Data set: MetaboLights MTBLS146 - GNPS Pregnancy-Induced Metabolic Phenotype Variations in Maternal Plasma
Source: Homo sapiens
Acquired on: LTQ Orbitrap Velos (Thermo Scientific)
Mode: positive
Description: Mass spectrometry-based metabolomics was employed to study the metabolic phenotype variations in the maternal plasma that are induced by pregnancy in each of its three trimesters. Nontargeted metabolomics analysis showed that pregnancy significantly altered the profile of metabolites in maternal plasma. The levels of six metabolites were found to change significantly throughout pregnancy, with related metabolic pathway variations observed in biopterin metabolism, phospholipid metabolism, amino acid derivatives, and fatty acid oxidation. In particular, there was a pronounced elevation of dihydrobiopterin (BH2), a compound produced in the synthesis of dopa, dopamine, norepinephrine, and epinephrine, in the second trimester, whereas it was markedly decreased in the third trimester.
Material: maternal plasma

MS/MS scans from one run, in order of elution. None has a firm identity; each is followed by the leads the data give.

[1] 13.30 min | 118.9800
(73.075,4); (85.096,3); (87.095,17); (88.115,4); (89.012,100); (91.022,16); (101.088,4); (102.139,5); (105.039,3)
Likely inorganic or metal-containing ion. A better scan would help confirm this.

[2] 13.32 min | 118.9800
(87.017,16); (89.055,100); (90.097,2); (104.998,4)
Likely inorganic or metal-containing ion. A better scan would help confirm this.

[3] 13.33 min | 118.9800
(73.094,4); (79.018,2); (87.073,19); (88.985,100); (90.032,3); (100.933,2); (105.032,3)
Likely inorganic or metal-containing ion. A better scan would help confirm this.

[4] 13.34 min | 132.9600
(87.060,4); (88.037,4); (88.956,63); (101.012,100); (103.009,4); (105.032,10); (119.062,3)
Likely inorganic or metal-containing ion. A better scan would help confirm this.

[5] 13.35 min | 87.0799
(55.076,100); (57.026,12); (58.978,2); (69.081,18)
Ion formula C5H11O+; adduct and structure open. A better scan would help confirm this. Some main peaks are unassigned, so the spectrum may be mixed.

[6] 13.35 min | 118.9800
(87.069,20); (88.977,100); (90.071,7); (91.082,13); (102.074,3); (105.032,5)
Likely inorganic or metal-containing ion. A better scan would help confirm this.

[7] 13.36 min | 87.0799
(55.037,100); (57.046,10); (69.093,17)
Tentative composition C5H11O+. A better scan would help confirm this. Some main peaks are unassigned, so the spectrum may be mixed.

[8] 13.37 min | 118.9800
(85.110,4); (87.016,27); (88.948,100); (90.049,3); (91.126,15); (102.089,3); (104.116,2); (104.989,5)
Likely inorganic or metal-containing ion. A better scan would help confirm this.

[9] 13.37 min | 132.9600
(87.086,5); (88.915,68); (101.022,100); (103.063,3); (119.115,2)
Likely inorganic or metal-containing ion. A better scan would help confirm this.

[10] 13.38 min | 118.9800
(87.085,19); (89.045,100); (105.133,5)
Likely inorganic or metal-containing ion. A better scan would help confirm this.

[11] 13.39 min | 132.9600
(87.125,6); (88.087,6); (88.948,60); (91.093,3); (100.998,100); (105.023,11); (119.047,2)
Likely inorganic or metal-containing ion. A better scan would help confirm this.

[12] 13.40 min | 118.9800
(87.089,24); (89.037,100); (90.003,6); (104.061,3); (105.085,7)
Likely inorganic or metal-containing ion. A better scan would help confirm this.

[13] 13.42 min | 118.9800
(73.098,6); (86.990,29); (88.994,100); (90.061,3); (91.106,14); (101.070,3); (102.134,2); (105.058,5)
Likely inorganic or metal-containing ion. A better scan would help confirm this.

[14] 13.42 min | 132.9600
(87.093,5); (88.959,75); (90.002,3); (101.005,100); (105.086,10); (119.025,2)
Likely inorganic or metal-containing ion. A better scan would help confirm this.

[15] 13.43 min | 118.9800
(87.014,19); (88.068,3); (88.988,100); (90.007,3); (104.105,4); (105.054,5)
Likely inorganic or metal-containing ion. A better scan would help confirm this.

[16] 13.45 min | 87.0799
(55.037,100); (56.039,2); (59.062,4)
Ion formula C5H11O+; adduct and structure open. A better scan would help confirm this. Some main peaks are unassigned, so the spectrum may be mixed.

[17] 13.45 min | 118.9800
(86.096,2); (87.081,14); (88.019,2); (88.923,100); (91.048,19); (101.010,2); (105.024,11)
Likely inorganic or metal-containing ion.

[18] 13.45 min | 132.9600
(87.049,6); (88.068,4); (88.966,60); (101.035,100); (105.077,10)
Likely inorganic or metal-containing ion. A better scan would help confirm this.

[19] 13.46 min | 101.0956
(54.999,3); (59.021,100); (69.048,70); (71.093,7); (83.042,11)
Ion formula C6H13O+; adduct and structure open. A better scan would help confirm this. Some main peaks are unassigned, so the spectrum may be mixed.

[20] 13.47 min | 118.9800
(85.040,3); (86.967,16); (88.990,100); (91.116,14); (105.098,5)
Likely inorganic or metal-containing ion. A better scan would help confirm this.

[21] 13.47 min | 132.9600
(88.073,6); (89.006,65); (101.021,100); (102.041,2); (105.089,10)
Likely inorganic or metal-containing ion. A better scan would help confirm this.

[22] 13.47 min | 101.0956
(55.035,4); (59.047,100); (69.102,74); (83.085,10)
Ion formula C6H13O+; adduct and structure open. A better scan would help confirm this. Some main peaks are unassigned, so the spectrum may be mixed.

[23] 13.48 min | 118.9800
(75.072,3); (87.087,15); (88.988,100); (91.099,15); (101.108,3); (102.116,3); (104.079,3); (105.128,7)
Likely inorganic or metal-containing ion. A better scan would help confirm this.

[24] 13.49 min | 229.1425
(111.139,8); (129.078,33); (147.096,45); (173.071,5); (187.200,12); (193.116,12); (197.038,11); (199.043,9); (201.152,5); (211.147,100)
Tentative composition C12H21O4+. A better scan would help confirm this. Some main peaks are unassigned, so the spectrum may be mixed.

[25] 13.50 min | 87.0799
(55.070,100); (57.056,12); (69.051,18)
Tentative composition C5H11O+. A better scan would help confirm this. Some main peaks are unassigned, so the spectrum may be mixed.

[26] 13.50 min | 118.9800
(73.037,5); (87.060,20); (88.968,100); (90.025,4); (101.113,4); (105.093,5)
Likely inorganic or metal-containing ion. A better scan would help confirm this.

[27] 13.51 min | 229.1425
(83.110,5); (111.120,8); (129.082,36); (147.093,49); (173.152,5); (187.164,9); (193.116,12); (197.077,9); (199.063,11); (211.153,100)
Tentative composition C12H21O4+. A better scan would help confirm this. Some main peaks are unassigned, so the spectrum may be mixed.

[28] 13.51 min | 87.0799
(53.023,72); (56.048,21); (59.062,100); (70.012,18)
Tentative composition C5H11O+. A better scan would help confirm this. Some main peaks are unassigned, so the spectrum may be mixed.

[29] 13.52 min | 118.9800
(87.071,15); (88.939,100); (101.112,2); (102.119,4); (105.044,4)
Likely inorganic or metal-containing ion. A better scan would help confirm this.

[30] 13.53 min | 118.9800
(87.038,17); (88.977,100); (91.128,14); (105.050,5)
Likely inorganic or metal-containing ion. A better scan would help confirm this.

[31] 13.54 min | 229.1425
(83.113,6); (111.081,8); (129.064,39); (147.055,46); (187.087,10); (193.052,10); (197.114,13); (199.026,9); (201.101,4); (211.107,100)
Tentative composition C12H21O4+. A better scan would help confirm this. Some main peaks are unassigned, so the spectrum may be mixed.

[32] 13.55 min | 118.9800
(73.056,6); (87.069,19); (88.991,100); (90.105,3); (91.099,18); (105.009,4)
Likely inorganic or metal-containing ion. A better scan would help confirm this.

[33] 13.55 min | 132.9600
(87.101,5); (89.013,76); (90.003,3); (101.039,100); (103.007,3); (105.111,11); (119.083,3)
Likely inorganic or metal-containing ion. A better scan would help confirm this.

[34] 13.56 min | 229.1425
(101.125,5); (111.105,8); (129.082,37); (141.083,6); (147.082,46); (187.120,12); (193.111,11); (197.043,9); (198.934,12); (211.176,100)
Tentative composition C12H21O4+. A better scan would help confirm this. Some main peaks are unassigned, so the spectrum may be mixed.
